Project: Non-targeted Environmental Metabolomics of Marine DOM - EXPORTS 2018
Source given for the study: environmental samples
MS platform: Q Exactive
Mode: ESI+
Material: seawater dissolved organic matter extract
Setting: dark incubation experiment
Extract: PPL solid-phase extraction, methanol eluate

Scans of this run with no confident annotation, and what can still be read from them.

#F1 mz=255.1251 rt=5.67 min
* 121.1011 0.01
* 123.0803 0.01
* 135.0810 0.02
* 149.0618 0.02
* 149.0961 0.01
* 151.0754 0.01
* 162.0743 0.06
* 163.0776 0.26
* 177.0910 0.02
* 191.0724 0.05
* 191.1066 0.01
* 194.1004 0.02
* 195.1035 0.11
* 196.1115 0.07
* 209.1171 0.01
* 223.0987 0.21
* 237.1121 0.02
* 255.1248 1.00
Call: Mass differences fit CH4O to 223.0987, C2H4O2 to 195.1035. Fragments with one fitting formula: 123.0803 C8H11O+.

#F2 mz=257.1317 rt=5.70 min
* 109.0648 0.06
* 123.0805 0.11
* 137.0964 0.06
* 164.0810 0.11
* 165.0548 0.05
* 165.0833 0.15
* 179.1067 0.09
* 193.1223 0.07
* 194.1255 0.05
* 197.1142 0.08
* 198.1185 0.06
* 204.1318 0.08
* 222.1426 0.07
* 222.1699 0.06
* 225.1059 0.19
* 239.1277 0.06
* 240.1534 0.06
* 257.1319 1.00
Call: Mass differences fit CH4O to 225.1059. Fragments with one fitting formula: 137.0964 C9H13O+, 123.0805 C8H11O+, 109.0648 C7H9O+.

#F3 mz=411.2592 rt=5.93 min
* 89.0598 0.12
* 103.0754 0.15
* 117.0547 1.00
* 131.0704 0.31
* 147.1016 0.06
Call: Best ion formula, uncertain: C19H39O9+. Confidence 0.59.
Chance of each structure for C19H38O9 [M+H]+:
  29% CC(C)(C)OC(=O)CCOCCOCCOCCOCCOCCOCCO
  7% CCCCOCCOCCOCCOCCOCCOCCOCC(=O)OC
  4% CCCOCCOCCOCCOCCOCCOCCOCC(=O)OCC
  60% other
Annotated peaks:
  89.0598 C4H9O2+
  103.0754 C5H11O2+
  117.0547 C5H9O3+
  131.0704 C6H11O3+
  147.1016 C7H15O3+
